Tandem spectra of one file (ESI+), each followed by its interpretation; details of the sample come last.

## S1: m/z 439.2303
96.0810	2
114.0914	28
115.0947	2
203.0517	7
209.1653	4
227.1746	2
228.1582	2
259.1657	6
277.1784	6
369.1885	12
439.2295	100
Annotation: Low-mass fragments fit 114.0914 C6H12NO+, 96.0810 C6H10N+. No confident formula. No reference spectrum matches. Elutes at 2.8 min.

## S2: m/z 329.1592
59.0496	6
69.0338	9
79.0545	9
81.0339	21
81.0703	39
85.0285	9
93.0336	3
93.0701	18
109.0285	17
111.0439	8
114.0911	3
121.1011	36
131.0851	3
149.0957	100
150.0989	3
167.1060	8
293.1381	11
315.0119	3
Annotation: Low-mass fragments fit 111.0439 C6H7O2+, 109.0285 C6H5O2+, 93.0701 C7H9+, 85.0285 C4H5O2+, 81.0703 C6H9+, 81.0339 C5H5O+, 79.0545 C6H7+, 69.0338 C4H5O+, 59.0496 C3H7O+. No confident formula. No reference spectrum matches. Elutes at 2.9 min.

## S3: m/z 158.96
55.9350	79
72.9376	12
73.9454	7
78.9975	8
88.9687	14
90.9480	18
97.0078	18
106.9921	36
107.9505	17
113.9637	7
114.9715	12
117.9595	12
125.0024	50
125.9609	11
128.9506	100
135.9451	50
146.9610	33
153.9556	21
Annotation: Reads as inorganic or metal-containing ion. (p = 0.80). Elutes at 2.7 min.

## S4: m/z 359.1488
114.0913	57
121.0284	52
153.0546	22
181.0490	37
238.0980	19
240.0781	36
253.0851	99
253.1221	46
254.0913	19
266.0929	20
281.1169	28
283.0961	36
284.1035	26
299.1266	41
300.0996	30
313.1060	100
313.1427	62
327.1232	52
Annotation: Low-mass fragments fit 153.0546 C8H9O3+, 114.0913 C6H12NO+. No confident formula. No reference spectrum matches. Elutes at 2.8 min.

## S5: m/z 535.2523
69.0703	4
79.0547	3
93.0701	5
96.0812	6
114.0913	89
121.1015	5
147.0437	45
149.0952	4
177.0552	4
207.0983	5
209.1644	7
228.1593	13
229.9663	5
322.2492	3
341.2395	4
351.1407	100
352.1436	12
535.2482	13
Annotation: Low-mass fragments fit 114.0913 C6H12NO+, 96.0812 C6H10N+. No confident formula. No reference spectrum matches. Elutes at 2.9 min.

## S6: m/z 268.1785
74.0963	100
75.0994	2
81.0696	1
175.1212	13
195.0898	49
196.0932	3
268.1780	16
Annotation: Low-mass fragments fit 74.0963 C4H12N+. No confident formula. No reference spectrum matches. Elutes at 2.9 min.

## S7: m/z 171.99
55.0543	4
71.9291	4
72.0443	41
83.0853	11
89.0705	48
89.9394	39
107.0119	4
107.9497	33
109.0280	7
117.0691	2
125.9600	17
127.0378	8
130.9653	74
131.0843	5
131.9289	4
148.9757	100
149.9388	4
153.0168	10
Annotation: Reads as inorganic or metal-containing ion. (p = 0.80). Elutes at 2.9 min.

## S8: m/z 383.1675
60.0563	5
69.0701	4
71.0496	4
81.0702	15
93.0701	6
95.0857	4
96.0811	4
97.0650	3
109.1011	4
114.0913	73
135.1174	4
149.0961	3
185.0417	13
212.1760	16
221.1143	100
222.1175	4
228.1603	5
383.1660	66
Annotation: Low-mass fragments fit 114.0913 C6H12NO+, 93.0701 C7H9+, 81.0702 C6H9+. No confident formula. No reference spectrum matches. Elutes at 2.9 min.

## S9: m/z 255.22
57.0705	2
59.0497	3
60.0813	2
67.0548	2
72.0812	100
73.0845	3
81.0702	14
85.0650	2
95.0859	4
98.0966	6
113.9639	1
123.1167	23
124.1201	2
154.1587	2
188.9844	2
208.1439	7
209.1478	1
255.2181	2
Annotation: Low-mass fragments fit 98.0966 C6H12N+, 72.0812 C4H10N+. No confident formula. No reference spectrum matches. Elutes at 2.7 min.

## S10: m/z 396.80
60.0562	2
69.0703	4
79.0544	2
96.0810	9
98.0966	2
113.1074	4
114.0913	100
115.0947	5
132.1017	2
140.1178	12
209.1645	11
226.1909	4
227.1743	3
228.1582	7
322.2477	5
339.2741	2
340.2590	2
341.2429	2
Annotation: Low-mass fragments fit 114.0913 C6H12NO+, 96.0810 C6H10N+. No confident formula. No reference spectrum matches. Elutes at 2.8 min.

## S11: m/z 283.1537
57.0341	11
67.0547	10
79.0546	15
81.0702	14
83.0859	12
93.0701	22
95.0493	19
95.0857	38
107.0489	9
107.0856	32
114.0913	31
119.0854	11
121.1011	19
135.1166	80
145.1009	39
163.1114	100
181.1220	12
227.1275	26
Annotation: Low-mass fragments fit 145.1009 C11H13+, 119.0854 C9H11+, 114.0913 C6H12NO+, 107.0856 C8H11+, 107.0489 C7H7O+, 95.0857 C7H11+, 95.0493 C6H7O+, 93.0701 C7H9+, 83.0859 C6H11+, 81.0702 C6H9+, 79.0546 C6H7+, 67.0547 C5H7+. No confident formula. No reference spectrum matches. Elutes at 2.8 min.

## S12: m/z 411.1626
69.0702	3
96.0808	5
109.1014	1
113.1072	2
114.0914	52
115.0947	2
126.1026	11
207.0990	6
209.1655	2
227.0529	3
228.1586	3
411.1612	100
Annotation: Low-mass fragments fit 126.1026 C6H12N3+, 114.0914 C6H12NO+, 96.0808 C6H10N+, 69.0702 C5H9+. No confident formula. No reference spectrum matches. Elutes at 2.9 min.

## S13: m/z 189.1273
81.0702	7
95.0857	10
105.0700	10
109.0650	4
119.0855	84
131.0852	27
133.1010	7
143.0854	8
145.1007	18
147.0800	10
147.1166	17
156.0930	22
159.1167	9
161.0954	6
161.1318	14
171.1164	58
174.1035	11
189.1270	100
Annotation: Low-mass fragments fit 159.1167 C12H15+, 147.1166 C11H15+, 143.0854 C11H11+, 133.1010 C10H13+, 131.0852 C10H11+, 119.0855 C9H11+, 109.0650 C7H9O+, 105.0700 C8H9+, 95.0857 C7H11+, 81.0702 C6H9+. No confident formula. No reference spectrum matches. Elutes at 2.9 min.

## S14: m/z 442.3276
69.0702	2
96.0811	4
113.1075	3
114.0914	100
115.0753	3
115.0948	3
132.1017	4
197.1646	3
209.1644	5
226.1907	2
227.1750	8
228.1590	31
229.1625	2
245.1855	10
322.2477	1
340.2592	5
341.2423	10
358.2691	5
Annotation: Low-mass fragments fit 114.0914 C6H12NO+. No confident formula. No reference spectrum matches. Elutes at 2.7 min.

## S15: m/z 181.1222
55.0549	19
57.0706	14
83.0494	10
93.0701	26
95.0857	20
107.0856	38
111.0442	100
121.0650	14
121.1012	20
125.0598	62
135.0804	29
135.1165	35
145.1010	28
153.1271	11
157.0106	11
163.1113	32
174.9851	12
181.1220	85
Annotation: Low-mass fragments fit 153.1271 C10H17O+, 135.0804 C9H11O+, 125.0598 C7H9O2+, 121.0650 C8H9O+, 111.0442 C6H7O2+, 107.0856 C8H11+, 95.0857 C7H11+, 93.0701 C7H9+, 83.0494 C5H7O+. No confident formula. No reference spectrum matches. Elutes at 2.9 min.

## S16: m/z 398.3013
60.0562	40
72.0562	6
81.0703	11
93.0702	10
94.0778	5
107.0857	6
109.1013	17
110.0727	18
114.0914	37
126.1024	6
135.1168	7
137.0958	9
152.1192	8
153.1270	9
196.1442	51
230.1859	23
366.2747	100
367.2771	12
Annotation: Low-mass fragments fit 137.0958 C9H13O+, 126.1024 C6H12N3+, 114.0914 C6H12NO+, 109.1013 C8H13+, 107.0857 C8H11+, 93.0702 C7H9+, 81.0703 C6H9+, 72.0562 C2H6N3+. No confident formula. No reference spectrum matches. Elutes at 2.7 min.

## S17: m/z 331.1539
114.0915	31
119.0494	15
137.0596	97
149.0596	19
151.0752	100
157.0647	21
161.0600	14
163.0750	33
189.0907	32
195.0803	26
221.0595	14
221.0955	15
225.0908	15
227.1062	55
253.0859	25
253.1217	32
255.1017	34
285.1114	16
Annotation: Low-mass fragments fit 114.0915 C6H12NO+. No confident formula. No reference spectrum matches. Elutes at 2.7 min.

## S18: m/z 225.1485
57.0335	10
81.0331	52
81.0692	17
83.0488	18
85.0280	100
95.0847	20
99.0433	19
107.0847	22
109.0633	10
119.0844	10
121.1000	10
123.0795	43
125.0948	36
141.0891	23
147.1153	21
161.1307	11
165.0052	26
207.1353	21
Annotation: Low-mass fragments fit 85.0280 C4H5O2+, 83.0488 C5H7O+, 81.0331 C5H5O+, 57.0335 C3H5O+. No confident formula. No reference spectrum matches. Elutes at 2.9 min.

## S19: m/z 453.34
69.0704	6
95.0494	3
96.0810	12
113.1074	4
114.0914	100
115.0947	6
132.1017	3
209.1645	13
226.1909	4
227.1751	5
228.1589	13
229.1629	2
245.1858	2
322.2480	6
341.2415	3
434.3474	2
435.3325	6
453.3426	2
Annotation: Low-mass fragments fit 114.0914 C6H12NO+, 96.0810 C6H10N+, 69.0704 C5H9+. No confident formula. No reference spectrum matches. Elutes at 2.7 min.

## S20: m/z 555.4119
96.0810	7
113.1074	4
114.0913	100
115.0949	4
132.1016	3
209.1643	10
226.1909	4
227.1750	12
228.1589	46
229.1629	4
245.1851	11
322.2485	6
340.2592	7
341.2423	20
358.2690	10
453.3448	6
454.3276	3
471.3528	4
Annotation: Low-mass fragments fit 114.0913 C6H12NO+, 96.0810 C6H10N+. No confident formula. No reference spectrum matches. Elutes at 2.8 min.

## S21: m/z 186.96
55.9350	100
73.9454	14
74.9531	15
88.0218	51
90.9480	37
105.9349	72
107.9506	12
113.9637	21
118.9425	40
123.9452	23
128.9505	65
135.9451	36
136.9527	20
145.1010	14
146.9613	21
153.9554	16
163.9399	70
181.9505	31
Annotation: Reads as inorganic or metal-containing ion. (p = 0.80). Elutes at 2.9 min.

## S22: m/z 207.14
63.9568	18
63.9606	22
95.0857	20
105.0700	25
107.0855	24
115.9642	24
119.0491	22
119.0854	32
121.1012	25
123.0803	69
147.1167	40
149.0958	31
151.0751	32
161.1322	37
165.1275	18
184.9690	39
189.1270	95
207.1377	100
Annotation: Low-mass fragments fit 165.1275 C11H17O+, 105.0700 C8H9+, 95.0857 C7H11+. No confident formula. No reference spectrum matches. Elutes at 2.8 min.

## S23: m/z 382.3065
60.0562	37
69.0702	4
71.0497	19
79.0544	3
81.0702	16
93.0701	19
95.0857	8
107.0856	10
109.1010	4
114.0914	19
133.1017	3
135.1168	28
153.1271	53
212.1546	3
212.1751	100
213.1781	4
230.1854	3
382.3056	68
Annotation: Low-mass fragments fit 114.0914 C6H12NO+, 107.0856 C8H11+, 95.0857 C7H11+, 93.0701 C7H9+, 81.0702 C6H9+, 71.0497 C4H7O+. No confident formula. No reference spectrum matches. Elutes at 2.9 min.

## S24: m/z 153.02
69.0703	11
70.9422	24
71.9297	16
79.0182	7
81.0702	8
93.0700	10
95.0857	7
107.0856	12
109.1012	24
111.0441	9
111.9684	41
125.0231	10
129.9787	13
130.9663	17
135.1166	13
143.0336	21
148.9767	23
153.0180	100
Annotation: Low-mass fragments fit 125.0231 C6H5O3+, 79.0182 C5H3O+. No confident formula. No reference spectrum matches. Elutes at 3.0 min.

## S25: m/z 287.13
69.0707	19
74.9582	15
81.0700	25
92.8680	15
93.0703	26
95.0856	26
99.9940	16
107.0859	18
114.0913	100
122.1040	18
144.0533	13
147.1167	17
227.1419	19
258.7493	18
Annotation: Low-mass fragments fit 147.1167 C11H15+, 107.0859 C8H11+, 95.0856 C7H11+, 93.0703 C7H9+, 81.0700 C6H9+. No confident formula. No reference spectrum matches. Elutes at 2.8 min.

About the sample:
Organism or sample type: Euphorbiaceae
Acquired on: Q-Exactive Plus
Preparation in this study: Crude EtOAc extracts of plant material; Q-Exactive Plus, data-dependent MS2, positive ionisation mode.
Extract: ethyl acetate
Material: plant crude extract
Method: Q-Exactive Plus, ddMS2, positive mode
Setting: New Caledonia
Study: New Caledonian Euphorbiaceae part1
